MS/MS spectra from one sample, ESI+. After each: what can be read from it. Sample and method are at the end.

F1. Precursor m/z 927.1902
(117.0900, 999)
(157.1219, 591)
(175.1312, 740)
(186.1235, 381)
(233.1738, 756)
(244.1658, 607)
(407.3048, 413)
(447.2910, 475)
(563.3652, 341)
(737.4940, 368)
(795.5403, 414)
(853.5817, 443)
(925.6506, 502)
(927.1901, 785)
Low-mass fragments fit 157.1219 C9H17O2+. Retention 677 s.

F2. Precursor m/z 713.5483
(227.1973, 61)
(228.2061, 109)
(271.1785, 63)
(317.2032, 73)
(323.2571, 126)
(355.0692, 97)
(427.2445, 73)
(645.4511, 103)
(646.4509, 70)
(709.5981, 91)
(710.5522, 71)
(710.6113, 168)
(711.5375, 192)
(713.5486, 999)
No confident match or formula. Retention 670 s.

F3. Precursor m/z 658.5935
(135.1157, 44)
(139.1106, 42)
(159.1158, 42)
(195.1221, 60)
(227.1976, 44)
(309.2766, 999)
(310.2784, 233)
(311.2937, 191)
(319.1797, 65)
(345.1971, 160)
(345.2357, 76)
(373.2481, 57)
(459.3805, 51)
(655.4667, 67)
Ranked ion formulas (unconfirmed): C39H80NO6+ (score 0.25, explains 39%). Retention 684 s.

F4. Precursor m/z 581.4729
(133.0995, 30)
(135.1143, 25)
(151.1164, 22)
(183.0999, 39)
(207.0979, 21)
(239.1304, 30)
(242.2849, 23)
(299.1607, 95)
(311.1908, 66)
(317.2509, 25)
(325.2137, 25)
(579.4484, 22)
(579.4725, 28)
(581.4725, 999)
Ion formula probably C33H66NaO6+. Another ion of the same compound would help confirm this. Retention 691 s.

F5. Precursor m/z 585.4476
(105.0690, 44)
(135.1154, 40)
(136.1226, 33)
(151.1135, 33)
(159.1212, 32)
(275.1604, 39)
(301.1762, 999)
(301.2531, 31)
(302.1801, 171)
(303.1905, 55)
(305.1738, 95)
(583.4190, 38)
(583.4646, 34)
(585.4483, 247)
Ion formula probably C37H61O5+. A better scan would help confirm this. Much of the strong signal is not assigned to this ion. Retention 667 s.

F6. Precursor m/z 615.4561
(151.1145, 59)
(303.1557, 88) [C16H24NaO4+]
(307.1899, 51) [C18H27O4+]
(316.0983, 61)
(317.1718, 999) [C17H26NaO4+]
(318.1791, 140) [C17H27NaO4+•]
(319.1861, 126) [C17H28NaO4+]
(331.2233, 83) [C19H32NaO3+]
(333.2007, 89)
(333.2946, 64)
(411.3674, 86)
(612.4755, 82)
(613.4313, 89)
(615.4641, 257) [C36H64NaO6+ (precursor)]
Ion formula probably C36H64NaO6+. A better scan would help confirm this. Estimated probability 0.69. Retention 676 s.

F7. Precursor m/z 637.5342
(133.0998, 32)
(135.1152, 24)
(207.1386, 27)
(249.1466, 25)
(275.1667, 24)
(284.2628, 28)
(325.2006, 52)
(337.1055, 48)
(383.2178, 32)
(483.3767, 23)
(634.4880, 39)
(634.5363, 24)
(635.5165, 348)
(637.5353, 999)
Ion formula probably C39H73O6+. A better scan would help confirm this. Retention 674 s.

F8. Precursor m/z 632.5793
(95.0853, 41) [C7H11+]
(133.0991, 33)
(195.1215, 33)
(283.2629, 999) [C18H35O2+]
(284.2650, 156)
(307.2610, 216) [C20H35O2+]
(309.2748, 48)
(319.1857, 45)
(346.2462, 31)
(411.3437, 31)
(629.0947, 66)
(629.4704, 150)
(629.7538, 45)
(630.4714, 91)
C37H78NO6+; most likely C37H74O6 as [M+NH4]+. No structure assigned. Estimated probability 0.72. Retention 676 s.
Chance of each structure for C37H74O6 [M+NH4]+: 30% CCCCCCCCCCCCCCCC(=O)OCCOCCOCCOCCOCCCCCCCCCCCCC; 7% CCCCCCCCCCCCCCCCCCCCCCCCCCCCC(=O)OCCOCCOCCOCCO (in silico); 63% other

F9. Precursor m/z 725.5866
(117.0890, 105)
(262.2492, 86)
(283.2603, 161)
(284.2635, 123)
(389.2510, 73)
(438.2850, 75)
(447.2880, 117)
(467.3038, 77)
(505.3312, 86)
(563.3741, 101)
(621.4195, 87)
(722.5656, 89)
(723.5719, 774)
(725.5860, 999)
Ion formula probably C41H82NaO8+. Another ion of the same compound would help confirm this. Retention 670 s.

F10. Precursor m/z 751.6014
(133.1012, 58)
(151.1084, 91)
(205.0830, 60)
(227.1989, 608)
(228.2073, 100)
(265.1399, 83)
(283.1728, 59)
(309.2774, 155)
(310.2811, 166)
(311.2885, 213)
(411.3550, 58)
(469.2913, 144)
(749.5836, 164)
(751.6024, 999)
Low-mass fragments fit 133.1012 C10H13+. Retention 689 s.

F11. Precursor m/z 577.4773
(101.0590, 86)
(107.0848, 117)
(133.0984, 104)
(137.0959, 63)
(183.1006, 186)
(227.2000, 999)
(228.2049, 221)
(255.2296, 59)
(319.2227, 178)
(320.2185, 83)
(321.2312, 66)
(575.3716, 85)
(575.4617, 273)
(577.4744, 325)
Ranked ion formulas (unconfirmed): C31H65N2O7+ (score 0.08, explains 60%). Low-mass fragments fit 137.0959 C9H13O+, 107.0848 C8H11+. Retention 689 s.

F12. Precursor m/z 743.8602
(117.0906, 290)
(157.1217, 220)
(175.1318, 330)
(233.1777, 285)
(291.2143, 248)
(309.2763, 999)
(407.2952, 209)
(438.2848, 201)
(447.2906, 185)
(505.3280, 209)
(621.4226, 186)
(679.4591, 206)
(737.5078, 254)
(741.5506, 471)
Low-mass fragments fit 117.0906 C6H13O2+. Retention 685 s.

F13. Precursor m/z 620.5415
(95.0866, 42)
(117.0899, 42) [C6H13O2+]
(201.1637, 38)
(225.1588, 40)
(227.1992, 999) [C14H27O2+]
(228.2046, 111)
(293.1686, 41)
(307.1851, 275)
(319.1829, 44)
(339.1869, 42)
(363.2644, 36)
(389.2489, 77)
(409.2694, 46)
(617.4818, 42)
Ion formula probably C35H74NO7+. A better scan would help confirm this. Estimated probability 0.56. Retention 681 s.
Chance of each structure for C35H70O7 [M+NH4]+: 31% CCCCCCCCCCCCCOCCOCCOCCOCCOCCOC(=O)CCCCCCCCCCC; 69% other

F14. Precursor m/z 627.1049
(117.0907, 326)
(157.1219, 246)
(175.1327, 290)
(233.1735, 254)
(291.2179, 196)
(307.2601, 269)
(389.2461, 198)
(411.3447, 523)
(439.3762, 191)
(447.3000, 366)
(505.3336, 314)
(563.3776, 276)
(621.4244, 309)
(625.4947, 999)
Low-mass fragments fit 157.1219 C9H17O2+, 117.0907 C6H13O2+. Retention 677 s.

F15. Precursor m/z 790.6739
(280.2592, 82)
(298.2746, 102) [C18H36NO2+]
(309.2769, 999) [C20H37O2+]
(310.2794, 116)
(311.2918, 72)
(351.2050, 91)
(503.3047, 81)
(590.5561, 75)
(608.5693, 175)
(609.5684, 86)
(626.5601, 94)
(627.5737, 81)
(787.5762, 146)
(788.5731, 95)
C45H92NO9+; most likely C45H88O9 as [M+NH4]+. No structure assigned. A better scan would help confirm this. Estimated probability 0.74. Retention 683 s.
Chance of each structure for C45H88O9 [M+NH4]+: 15% CCCCCCCCC=CCCCCCCCC(=O)OCCOCCOCCOCCOCCOCCOCCOCCCCCCCCCCCCC (in silico); 85% other

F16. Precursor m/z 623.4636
(139.0728, 120) [C6H12NaO2+]
(195.0958, 116)
(211.0936, 999) [C9H16NaO4+]
(327.1955, 130) [C21H27O3+]
(339.1960, 201) [C22H27O3+]
(341.2050, 165)
(343.2209, 224)
(395.3712, 206)
(396.3741, 192) [C29H48+•]
(505.3496, 145)
(557.4535, 140)
(621.4052, 116)
(621.5164, 233)
(623.4650, 872) [C38H64NaO5+ (precursor)]
Ion formula probably C38H64NaO5+. Another ion of the same compound would help confirm this. Estimated probability 0.74. Retention 669 s.

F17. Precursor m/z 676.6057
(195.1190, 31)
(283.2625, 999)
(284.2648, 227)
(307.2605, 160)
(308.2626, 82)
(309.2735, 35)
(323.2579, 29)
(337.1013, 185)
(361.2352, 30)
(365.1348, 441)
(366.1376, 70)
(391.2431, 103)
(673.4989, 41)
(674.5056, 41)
[M+NH4]+ of C39H78O7; probably CCCCCCCCCCCCCCCC(=O)OCCOCCOCCOCCOCCOCCCCCCCCCCCCC or a near isomer. Retention 671 s.

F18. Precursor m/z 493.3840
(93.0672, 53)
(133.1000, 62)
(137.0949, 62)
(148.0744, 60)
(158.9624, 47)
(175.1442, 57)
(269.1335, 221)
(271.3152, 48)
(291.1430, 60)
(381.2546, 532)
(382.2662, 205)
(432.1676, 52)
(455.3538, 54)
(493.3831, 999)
Ion formula probably C28H54NaO5+. A better scan would help confirm this. Retention 671 s.

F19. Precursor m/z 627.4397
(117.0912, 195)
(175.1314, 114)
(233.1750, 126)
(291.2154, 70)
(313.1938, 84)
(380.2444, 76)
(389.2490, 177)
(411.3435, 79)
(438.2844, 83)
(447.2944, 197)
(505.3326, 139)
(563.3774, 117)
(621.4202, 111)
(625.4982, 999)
Low-mass fragments fit 117.0912 C6H13O2+. Retention 686 s.

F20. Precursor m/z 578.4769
(123.0784, 169)
(133.1008, 512) [C10H13+]
(145.0978, 117)
(157.0978, 135)
(175.1475, 189) [C13H19+]
(227.1988, 999) [C14H27O2+]
(228.2052, 142)
(234.1336, 112) [C10H20NO5+]
(254.2919, 162)
(283.1671, 176) [C19H23O2+]
(297.1490, 183)
(337.1027, 118)
(575.4631, 220)
(576.4586, 233)
Ion formula probably C35H64NO5+. Estimated probability 0.73. Retention 684 s.

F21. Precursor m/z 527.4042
(99.0424, 29)
(109.0628, 27)
(109.1015, 21)
(125.0953, 22)
(164.9158, 23)
(204.1422, 20)
(219.1290, 28)
(242.1924, 28)
(243.1344, 999) [C11H19N2O4+]
(244.1370, 123)
(347.3649, 20)
(524.4417, 30)
(527.4066, 158) [C29H55N2O6+ (precursor)]
Ion formula probably C29H55N2O6+. A better scan would help confirm this. Estimated probability 0.71. Retention 684 s.

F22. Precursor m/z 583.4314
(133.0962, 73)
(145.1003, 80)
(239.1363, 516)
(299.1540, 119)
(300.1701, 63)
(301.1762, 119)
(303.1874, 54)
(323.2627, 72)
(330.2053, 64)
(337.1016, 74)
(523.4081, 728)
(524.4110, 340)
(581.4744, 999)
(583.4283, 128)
Ion formula probably C35H60NaO5+. Much of the strong signal is not assigned to this ion. Retention 684 s.

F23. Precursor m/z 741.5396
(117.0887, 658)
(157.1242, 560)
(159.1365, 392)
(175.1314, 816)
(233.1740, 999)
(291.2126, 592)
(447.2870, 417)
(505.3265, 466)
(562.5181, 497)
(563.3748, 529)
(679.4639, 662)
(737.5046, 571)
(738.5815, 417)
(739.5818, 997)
No confident match or formula. Retention 677 s.

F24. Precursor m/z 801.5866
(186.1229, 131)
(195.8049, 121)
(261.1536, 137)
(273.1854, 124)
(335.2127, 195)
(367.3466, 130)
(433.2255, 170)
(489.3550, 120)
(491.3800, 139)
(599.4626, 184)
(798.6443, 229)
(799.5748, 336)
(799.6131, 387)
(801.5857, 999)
No confident match or formula. Retention 689 s.

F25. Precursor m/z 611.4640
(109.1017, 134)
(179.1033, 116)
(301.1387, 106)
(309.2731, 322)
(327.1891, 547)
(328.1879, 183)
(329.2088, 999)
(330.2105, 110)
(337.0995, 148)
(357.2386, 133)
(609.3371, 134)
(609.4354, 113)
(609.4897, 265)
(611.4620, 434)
Low-mass fragments fit 109.1017 C8H13+. Retention 688 s.

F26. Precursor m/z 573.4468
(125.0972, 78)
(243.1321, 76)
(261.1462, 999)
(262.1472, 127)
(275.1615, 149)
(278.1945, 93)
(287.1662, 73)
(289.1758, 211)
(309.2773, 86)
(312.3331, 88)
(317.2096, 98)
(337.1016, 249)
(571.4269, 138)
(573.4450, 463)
Ion formula probably C36H61O5+. A better scan would help confirm this. Retention 668 s.

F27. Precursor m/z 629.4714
(233.0806, 207) [C13H13O4+]
(259.1621, 133)
(283.2608, 999) [C18H35O2+]
(307.2600, 303) [C18H36NaO2+]
(309.2820, 135)
(315.1548, 147) [C17H24NaO4+]
(319.1867, 380) [C17H28NaO4+]
(320.1874, 155)
(343.1883, 231)
(345.2025, 229) [C19H30NaO4+]
(345.2382, 293) [C20H34NaO3+]
(347.2155, 209)
(373.2373, 245)
(627.4698, 282)
Ion formula probably C37H66NaO6+. A better scan would help confirm this. Estimated probability 0.74. Retention 668 s.

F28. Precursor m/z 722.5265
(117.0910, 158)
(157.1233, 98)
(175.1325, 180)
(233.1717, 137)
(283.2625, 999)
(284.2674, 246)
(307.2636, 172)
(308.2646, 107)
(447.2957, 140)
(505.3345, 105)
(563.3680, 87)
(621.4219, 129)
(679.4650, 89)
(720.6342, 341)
Low-mass fragments fit 117.0910 C6H13O2+. Retention 665 s.

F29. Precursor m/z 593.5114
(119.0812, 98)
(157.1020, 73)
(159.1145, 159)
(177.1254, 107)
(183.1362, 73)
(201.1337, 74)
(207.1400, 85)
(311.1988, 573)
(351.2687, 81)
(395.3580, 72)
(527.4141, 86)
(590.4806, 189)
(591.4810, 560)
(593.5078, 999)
Ion formula probably C35H70NaO5+. Another ion of the same compound would help confirm this. Retention 687 s.

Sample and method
Source: Homo sapiens
MS platform: maXis
Study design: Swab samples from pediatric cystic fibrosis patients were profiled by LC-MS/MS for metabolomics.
Method: maXis LC-MS/MS
Clinical group: pediatric cystic fibrosis
Title: Pediatric CF samples
MassIVE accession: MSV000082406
